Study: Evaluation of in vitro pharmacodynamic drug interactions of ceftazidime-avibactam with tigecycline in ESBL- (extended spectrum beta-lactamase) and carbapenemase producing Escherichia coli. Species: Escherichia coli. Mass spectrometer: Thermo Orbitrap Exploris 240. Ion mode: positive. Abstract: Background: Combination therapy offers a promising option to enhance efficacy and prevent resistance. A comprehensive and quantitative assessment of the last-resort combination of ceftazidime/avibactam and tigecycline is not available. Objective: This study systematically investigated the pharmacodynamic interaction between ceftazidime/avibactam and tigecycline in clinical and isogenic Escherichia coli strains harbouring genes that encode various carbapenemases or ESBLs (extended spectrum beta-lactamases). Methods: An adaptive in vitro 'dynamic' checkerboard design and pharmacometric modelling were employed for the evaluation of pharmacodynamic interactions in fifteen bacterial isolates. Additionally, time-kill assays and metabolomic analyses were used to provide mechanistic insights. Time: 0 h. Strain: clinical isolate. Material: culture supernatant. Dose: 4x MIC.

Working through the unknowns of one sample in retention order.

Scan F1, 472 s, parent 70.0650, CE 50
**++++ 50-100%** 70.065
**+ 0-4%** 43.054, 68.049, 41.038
Ion formula C4H8N+; adduct and structure open. May be an in-source fragment.

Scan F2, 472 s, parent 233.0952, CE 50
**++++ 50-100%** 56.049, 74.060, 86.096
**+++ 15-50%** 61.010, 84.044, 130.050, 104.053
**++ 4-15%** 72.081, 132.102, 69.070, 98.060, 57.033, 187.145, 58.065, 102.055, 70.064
Ion formula probably C9H17N2O3S+. The spectrum may be mixed.

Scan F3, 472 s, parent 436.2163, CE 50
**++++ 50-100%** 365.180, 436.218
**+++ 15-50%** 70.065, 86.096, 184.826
Ion formula probably C18H31N5NaO6+. This scan alone may not settle the call.

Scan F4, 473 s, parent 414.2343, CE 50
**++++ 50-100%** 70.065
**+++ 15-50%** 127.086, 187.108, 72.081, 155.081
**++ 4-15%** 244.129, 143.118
Tentatively CC(N)C(=O)NC(C(=O)NCC(=O)N1CCCC1C(=O)NC(C)C(=O)O)C(C)C or a related isomer (C18H31N5O6, [M+H]+). Class: Polypeptides.
Chance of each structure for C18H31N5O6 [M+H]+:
- CC(N)C(=O)NC(C(=O)NCC(=O)N1CCCC1C(=O)NC(C)C(=O)O)C(C)C (39%)
- CC(NC(=O)C1CCCN1C(=O)CNC(=O)C(C)NC(=O)C(N)C(C)C)C(=O)O (in silico) (3%)
- other (58%)

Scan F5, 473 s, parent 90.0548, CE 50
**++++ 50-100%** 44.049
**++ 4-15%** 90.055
[M+H]+ of C3H7NO2; best candidate, uncertain: Alanine, CC(N)C(=O)O. Class: Carboxylic acids and derivatives.
Chance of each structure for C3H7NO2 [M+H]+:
- Alanine, CC(N)C(=O)O (51%)
- Sarcosine, CNCC(=O)O (13%)
- other (36%)

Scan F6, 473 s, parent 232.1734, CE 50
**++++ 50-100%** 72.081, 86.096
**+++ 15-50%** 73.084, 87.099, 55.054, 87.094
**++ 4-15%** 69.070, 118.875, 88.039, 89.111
Tentatively ValylIsoleucine, CCC(C)C(NC(=O)C(N)C(C)C)C(=O)O or a related isomer (C11H22N2O3, [M+H]+). Class: Carboxylic acids and derivatives. What was isolated is the M+1 isotope of that ion.

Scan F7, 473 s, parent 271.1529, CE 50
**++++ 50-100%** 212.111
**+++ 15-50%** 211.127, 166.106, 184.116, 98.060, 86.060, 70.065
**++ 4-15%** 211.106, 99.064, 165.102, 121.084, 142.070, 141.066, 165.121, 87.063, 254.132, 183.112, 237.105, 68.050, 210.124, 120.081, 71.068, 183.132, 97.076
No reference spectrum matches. No confident formula. By mass alone: 98.060 C5H8NO+, 86.060 C4H8NO+, 70.065 C4H8N+. Possible markers: 70.065 (proline immonium). The spectrum may be mixed.

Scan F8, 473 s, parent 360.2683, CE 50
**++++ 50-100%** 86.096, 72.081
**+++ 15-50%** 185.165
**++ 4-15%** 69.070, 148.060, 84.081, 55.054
C17H35N4O4+; most likely C17H34N4O4 as [M+H]+. No structure assigned. What was isolated is the M+1 isotope of that ion. The spectrum may be mixed.

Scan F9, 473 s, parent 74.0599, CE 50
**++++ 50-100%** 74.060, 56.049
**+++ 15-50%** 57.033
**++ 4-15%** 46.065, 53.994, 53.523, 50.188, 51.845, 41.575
C3H8NO+; most likely C3H7NO as [M+H]+. No structure assigned.
Chance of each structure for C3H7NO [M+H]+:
- Aminoacetone, CC(=O)CN (17%)
- Propanamide, CCC(N)=O (8%)
- 3-Aminopropanal, NCCC=O (4%)
- other (71%)

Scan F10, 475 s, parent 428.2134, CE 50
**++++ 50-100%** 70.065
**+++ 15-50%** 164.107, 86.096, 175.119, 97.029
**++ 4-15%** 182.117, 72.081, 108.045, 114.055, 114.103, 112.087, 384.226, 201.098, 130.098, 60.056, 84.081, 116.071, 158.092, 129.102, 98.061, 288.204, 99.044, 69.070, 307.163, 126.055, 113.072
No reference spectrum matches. Formula candidates: C18H30N5O7+ 0.35. By mass alone: 164.107 C10H14NO+, 86.096 C5H12N+, 70.065 C4H8N+. Possible markers: 86.096 (leucine or isoleucine immonium), 70.065 (proline immonium).

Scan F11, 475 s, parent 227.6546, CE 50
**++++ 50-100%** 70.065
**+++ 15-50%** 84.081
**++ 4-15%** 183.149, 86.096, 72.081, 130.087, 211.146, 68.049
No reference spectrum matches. No confident formula.

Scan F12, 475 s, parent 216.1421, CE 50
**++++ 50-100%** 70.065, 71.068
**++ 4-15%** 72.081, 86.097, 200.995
Likely H-Pro-Val-OH, CC(C)C(NC(=O)C1CCCN1)C(=O)O or a close isomer (C10H18N2O3, [M+H]+). Class: Carboxylic acids and derivatives. What was isolated is the M+1 isotope of that ion.

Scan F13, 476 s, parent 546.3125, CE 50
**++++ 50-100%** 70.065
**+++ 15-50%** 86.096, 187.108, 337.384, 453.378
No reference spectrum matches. No confident formula. By mass alone: 86.096 C5H12N+, 70.065 C4H8N+. Possible markers: 86.096 (leucine or isoleucine immonium), 70.065 (proline immonium).

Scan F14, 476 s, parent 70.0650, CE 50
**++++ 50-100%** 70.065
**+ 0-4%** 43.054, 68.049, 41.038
Peaks explained: 43.054 C3H7+, 41.038 C3H5+. Ion formula C4H8N+; adduct and structure open. May be an in-source fragment.

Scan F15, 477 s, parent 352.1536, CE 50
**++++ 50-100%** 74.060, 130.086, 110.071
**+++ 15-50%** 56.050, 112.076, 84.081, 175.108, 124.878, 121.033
Tentatively Thr-Thr-Met, CSCCC(NC(=O)C(NC(=O)C(N)C(C)O)C(C)O)C(=O)O or a related isomer (C13H25N3O6S, [M+H]+).
Chance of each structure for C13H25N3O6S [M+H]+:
- Thr-Thr-Met, CSCCC(NC(=O)C(NC(=O)C(N)C(C)O)C(C)O)C(=O)O (46%)
- other (54%)

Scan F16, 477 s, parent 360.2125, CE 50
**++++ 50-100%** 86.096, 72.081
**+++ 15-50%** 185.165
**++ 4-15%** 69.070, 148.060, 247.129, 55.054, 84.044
Assigned ions: 185.165 C10H21N2O+, 86.096 C5H12N+, 72.081 C4H10N+, 69.070 C5H9+. Tentatively Ile-Val-Glu, CCC(C)C(N)C(=O)NC(C(=O)NC(CCC(=O)O)C(=O)O)C(C)C or a related isomer (C16H29N3O6, [M+H]+). Class: Polypeptides.
Chance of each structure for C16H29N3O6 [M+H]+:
- Ile-Val-Glu, CCC(C)C(N)C(=O)NC(C(=O)NC(CCC(=O)O)C(=O)O)C(C)C (30%)
- Leu-Val-Glu, CC(C)CC(N)C(=O)NC(C(=O)NC(CCC(=O)O)C(=O)O)C(C)C (6%)
- Val-Ile-Glu, CCC(C)C(NC(=O)C(N)C(C)C)C(=O)NC(CCC(=O)O)C(=O)O (4%)
- other (60%)

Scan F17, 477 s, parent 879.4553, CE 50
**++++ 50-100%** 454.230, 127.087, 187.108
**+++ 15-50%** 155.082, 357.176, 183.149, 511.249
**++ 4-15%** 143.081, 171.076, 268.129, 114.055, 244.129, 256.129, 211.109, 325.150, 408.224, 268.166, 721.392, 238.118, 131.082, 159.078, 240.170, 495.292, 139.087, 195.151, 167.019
Ion formula probably C39H63N10O13+.

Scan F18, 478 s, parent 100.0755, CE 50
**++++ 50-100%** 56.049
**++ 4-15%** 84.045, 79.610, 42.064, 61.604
Ion formula C5H10NO+; adduct and structure open.

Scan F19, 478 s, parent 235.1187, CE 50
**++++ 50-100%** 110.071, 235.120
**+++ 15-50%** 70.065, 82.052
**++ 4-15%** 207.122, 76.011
Main product ions: 110.071 C5H8N3+, 70.065 C4H8N+. [M+H]+ of C11H14N4O2, probably Cyclo(his-pro), O=C1C(Cc2cnc[nH]2)N=C(O)C2CCCN12. Class: Carboxylic acids and derivatives.
Chance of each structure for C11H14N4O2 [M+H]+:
- Cyclo(his-pro), O=C1C(Cc2cnc[nH]2)N=C(O)C2CCCN12 (85%)
- other (15%)
